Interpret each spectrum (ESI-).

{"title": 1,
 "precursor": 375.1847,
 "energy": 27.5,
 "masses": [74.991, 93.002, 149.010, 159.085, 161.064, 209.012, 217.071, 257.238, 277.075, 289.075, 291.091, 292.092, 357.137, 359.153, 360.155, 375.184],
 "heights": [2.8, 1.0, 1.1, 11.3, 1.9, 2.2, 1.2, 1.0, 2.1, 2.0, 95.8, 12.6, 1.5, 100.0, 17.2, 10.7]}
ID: Formula candidates: C18H31O6S-, score 0.28. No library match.

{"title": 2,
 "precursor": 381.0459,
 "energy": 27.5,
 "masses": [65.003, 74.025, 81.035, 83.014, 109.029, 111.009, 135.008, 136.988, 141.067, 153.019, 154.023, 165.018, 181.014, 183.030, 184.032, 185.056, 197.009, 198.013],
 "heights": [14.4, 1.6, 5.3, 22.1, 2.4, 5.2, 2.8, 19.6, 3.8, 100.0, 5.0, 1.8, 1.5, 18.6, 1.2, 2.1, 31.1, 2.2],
 "ann": ["C4HO-", "", "C5H5O-", "C4H3O2-", "", "C5H3O3-", "", "", "", "C7H5O4-", "", "", "", "C8H7O5-", "", "", "C8H5O6-", ""]}
ID: Best ion formula, uncertain: C16H13O11-. Confidence 0.73.

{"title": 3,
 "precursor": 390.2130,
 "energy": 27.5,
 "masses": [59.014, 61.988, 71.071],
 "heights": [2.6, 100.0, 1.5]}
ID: Best ion formula, uncertain: C18H32NO8-. Confidence 0.89.

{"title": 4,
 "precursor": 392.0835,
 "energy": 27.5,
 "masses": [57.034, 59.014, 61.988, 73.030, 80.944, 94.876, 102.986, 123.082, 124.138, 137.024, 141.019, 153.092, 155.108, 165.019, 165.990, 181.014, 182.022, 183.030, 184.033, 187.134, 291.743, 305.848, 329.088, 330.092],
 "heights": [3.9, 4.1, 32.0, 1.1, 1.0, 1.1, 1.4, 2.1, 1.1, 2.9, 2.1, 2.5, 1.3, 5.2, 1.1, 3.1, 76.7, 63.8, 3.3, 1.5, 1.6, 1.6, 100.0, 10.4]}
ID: Formula candidates: C18H20NO5P2-, score 0.31. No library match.

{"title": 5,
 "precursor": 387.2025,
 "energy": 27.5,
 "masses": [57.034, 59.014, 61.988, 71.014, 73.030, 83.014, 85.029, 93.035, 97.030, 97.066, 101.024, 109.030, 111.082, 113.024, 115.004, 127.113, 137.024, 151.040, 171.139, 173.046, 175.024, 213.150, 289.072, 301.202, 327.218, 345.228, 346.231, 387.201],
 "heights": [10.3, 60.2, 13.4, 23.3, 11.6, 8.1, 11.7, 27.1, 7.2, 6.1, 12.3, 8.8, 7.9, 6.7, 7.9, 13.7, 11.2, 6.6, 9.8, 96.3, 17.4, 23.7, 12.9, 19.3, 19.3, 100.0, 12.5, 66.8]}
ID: Losses from the precursor: C3H2O3 to 301.202. Small ions: 171.139 C10H19O2-, 115.004 C4H3O4-, 113.024 C5H5O3-, 111.082 C7H11O-, 109.030 C6H5O2-, 101.024 C4H5O3-, 97.066 C6H9O-, 97.030 C5H5O2-, 93.035 C6H5O-, 85.029 C4H5O2-, 83.014 C4H3O2-, 73.030 C3H5O2-, 71.014 C3H3O2-, 59.014 C2H3O2-, 57.034 C3H5O-. Commonly read as 93.035 (phenolate), though other structures fit. Formula: undetermined. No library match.

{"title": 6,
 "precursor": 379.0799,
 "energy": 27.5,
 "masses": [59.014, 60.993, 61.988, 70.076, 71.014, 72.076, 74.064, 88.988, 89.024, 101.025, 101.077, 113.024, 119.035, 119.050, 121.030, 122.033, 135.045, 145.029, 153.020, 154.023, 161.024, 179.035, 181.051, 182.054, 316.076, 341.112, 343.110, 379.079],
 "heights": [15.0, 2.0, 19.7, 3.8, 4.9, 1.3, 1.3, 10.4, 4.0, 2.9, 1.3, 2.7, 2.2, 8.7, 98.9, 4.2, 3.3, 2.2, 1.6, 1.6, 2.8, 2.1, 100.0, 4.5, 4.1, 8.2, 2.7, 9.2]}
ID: Small ions: 59.014 C2H3O2-. Formula: undetermined. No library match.

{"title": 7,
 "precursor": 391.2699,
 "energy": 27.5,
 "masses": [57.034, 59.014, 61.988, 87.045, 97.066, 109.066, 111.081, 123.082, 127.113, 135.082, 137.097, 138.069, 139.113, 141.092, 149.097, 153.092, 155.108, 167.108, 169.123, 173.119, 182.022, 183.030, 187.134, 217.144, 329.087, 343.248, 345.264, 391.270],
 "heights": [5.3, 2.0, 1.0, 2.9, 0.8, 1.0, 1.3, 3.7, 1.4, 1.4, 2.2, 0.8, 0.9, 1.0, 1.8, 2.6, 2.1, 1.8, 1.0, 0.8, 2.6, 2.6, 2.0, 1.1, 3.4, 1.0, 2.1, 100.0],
 "ann": ["C3H5O-", "C2H3O2-", "", "C4H7O2-", "C6H9O-", "C7H9O-", "C7H11O-", "C8H11O-", "C8H15O-", "C9H11O-", "C9H13O-", "C8H10O2-•", "C9H15O-", "C8H13O2-", "C10H13O-", "C9H13O2-", "C9H15O2-", "C10H15O2-", "C10H17O2-", "C9H17O3-", "", "", "C10H19O3-", "C11H21O4-", "", "C19H35O5- loss of CH4O2", "C19H37O5- loss of CH2O2", "C20H39O7- (precursor)"]}
ID: Best ion formula, uncertain: C20H39O7-. Confidence 0.82.

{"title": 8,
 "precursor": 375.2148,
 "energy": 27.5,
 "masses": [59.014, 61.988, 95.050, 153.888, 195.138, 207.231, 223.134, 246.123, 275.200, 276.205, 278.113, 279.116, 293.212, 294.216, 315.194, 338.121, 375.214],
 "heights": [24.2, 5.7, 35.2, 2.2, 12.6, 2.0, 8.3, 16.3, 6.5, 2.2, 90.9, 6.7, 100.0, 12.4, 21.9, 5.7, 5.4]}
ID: Losses from the precursor: C2H4O2 to 315.194. Small ions: 95.050 C6H7O-, 59.014 C2H3O2-. Formula: undetermined. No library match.

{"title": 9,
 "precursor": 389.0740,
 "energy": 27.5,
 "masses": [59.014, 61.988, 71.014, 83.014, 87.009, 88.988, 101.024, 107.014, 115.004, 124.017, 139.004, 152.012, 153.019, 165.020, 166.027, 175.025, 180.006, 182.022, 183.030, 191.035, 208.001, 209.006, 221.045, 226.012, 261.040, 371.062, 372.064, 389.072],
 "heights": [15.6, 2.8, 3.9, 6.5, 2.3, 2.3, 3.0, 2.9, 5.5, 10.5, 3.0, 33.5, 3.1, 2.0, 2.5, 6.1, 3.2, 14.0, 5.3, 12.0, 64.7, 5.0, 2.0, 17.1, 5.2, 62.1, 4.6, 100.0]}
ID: Formula candidates: C15H17O12-, score 0.52. The first would be C15H18O12 as [M-H]-. Assuming C15H17O12-: peaks explained: 371.062 C15H15O11-, 191.035 C10H7O4-, 183.030 C8H7O5-, 175.025 C6H7O6-, 115.004 C4H3O4-, 101.024 C4H5O3-, 83.014 C4H3O2-, 71.014 C3H3O2-, 59.014 C2H3O2-. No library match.

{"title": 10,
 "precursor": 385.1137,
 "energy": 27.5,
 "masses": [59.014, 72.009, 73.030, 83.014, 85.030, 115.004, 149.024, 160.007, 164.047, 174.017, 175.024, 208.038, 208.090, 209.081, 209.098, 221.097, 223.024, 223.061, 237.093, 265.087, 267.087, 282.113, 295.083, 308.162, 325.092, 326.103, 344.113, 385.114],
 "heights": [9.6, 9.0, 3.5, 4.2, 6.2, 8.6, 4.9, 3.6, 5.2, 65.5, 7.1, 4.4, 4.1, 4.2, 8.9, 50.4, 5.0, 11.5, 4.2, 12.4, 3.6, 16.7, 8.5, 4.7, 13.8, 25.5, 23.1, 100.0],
 "ann": ["C2H3O2-", "", "C3H5O2-", "C4H3O2-", "C4H5O2-", "C4H3O4-", "C8H5O3-", "", "", "C6H6O6-•", "C6H7O6-", "", "", "", "C15H13O-", "C16H13O-", "", "C11H11O5-", "C16H13O2-", "", "C13H15O6-", "", "C14H15O7- loss of C3H6O3", "", "", "", "", "C17H21O10- (precursor)"]}
ID: Best ion formula, uncertain: C17H21O10-. Confidence 0.59.

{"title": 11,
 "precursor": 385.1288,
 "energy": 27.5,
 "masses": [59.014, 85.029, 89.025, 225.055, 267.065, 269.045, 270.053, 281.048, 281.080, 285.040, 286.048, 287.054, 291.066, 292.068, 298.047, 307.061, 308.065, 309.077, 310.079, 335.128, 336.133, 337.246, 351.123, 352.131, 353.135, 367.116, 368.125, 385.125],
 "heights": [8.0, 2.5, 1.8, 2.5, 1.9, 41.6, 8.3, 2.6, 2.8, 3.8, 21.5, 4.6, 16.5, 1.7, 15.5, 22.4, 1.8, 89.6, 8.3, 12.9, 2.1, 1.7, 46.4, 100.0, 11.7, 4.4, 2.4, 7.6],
 "ann": ["C2H3O2-", "", "", "", "", "C15H9O5-", "", "", "", "", "C15H10O6-•", "", "C18H11O4- loss of C3H10O3", "", "", "C18H11O5- loss of C3H10O2", "", "C18H13O5- loss of C3H8O2", "", "", "", "", "", "", "", "", "", ""]}
ID: Best ion formula, uncertain: C21H21O7-. Confidence 0.84.

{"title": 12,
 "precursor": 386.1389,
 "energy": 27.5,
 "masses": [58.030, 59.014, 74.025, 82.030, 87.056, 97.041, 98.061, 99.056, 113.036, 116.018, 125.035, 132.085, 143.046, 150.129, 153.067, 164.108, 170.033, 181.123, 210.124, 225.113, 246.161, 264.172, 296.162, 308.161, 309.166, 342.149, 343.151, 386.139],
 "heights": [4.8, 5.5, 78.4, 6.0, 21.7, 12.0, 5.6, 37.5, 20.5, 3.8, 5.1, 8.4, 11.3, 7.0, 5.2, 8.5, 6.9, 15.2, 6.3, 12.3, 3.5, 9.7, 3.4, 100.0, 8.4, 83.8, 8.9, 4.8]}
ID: Losses from the precursor: CO2 to 342.149. Formula candidates: C16H24N3O6S-, score 0.52. The first would be C16H25N3O6S as [M-H]-. Assuming C16H24N3O6S-: assigned ions: 342.149 C15H24N3O4S-, 308.161 C15H22N3O4-, 264.172 C14H22N3O2-, 225.113 C12H17O4-, 210.124 C10H16N3O2-, 181.123 C11H17O2-, 164.108 C10H14NO-, 153.067 C7H9N2O2-, 150.129 C10H16N-, 143.046 C5H7N2O3-, 132.085 C6H14NS-, 125.035 C5H5N2O2-, 113.036 C4H5N2O2-, 99.056 C4H7N2O-, 98.061 C5H8NO-, 97.041 C4H5N2O-, 87.056 C3H7N2O-, 82.030 C4H4NO-, 74.025 C2H4NO2-, 59.014 C2H3O2-, 58.030 C2H4NO-. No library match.

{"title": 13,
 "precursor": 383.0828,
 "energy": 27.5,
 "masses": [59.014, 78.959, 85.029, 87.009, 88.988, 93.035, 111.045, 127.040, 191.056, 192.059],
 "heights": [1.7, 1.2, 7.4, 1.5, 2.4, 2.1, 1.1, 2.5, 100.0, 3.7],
 "ann": ["", "", "C4H5O2-", "", "", "", "", "", "C7H11O6-", ""]}
ID: Best ion formula, uncertain: C13H19O13-. Confidence 0.65.

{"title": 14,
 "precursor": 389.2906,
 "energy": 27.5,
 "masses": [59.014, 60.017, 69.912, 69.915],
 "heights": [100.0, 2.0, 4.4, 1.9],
 "ann": ["C2H3O2-", "", "", ""]}
ID: Ion C21H41O6-, likely [M-H]- of C21H42O6; structure open. Confidence 0.70.

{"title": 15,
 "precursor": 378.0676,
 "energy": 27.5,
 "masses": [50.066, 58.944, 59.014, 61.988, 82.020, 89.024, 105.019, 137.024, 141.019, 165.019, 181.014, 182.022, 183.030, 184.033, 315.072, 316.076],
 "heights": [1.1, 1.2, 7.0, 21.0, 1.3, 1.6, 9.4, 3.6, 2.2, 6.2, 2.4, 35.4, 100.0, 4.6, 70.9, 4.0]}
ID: Small ions: 105.019 C3H5O4-, 59.014 C2H3O2-. Formula: undetermined. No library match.

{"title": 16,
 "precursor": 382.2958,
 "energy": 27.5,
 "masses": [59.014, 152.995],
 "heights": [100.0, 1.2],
 "ann": ["C2H3O2-", ""]}
ID: Ion C22H40NO4-, likely [M-H]- of C22H41NO4; structure open. Confidence 0.72.

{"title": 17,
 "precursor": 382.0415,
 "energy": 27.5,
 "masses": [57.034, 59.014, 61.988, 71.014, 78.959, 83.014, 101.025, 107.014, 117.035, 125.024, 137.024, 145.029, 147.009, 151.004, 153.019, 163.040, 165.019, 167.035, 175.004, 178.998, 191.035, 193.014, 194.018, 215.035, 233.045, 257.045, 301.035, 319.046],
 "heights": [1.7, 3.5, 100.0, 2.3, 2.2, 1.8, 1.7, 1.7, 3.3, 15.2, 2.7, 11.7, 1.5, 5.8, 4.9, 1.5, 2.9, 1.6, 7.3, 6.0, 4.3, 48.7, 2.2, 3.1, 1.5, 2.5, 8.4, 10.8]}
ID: Formula: undetermined. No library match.

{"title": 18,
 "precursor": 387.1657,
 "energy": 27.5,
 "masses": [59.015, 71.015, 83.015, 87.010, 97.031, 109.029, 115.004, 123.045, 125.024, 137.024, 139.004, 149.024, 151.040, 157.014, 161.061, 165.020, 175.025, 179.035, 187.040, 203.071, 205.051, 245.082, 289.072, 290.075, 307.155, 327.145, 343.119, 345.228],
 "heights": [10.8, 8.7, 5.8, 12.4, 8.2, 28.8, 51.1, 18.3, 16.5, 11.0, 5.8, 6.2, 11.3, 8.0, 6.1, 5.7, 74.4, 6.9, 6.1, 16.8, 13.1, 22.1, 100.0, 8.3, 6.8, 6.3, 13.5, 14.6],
 "ann": ["C2H3O2-", "C3H3O2-", "C4H3O2-", "C3H3O3-", "C5H5O2-", "C6H5O2-", "C4H3O4-", "C7H7O2-", "C6H5O3-", "C7H5O3-", "", "C8H5O3-", "C8H7O3-", "C6H5O5-", "C10H9O2-", "C8H5O4-", "C6H7O6-", "C9H7O4-", "C11H7O3-", "C12H11O3-", "C11H9O4-", "", "C15H13O6- loss of C3H14O3", "", "C17H23O5- loss of CH4O4", "C16H23O7- loss of C2H4O2", "", ""]}
ID: Ion C18H27O9-, likely [M-H]- of C18H28O9; structure open. Confidence 0.73.

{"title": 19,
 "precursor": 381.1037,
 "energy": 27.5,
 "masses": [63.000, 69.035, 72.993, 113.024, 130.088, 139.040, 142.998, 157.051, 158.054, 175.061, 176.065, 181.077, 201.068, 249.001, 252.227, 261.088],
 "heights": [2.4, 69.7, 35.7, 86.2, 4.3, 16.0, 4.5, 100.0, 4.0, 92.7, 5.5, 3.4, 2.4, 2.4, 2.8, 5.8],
 "ann": ["", "C4H5O-", "C2HO3-", "C5H5O3-", "", "C7H7O3-", "C5H3O5-", "C7H9O4-", "", "C7H11O5-", "", "", "", "", "", ""]}
ID: Best ion formula, uncertain: C14H21O12-. Confidence 0.79.

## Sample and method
Study organism: Pleuropterus multiflorus
Acquired on: Q Exactive
Data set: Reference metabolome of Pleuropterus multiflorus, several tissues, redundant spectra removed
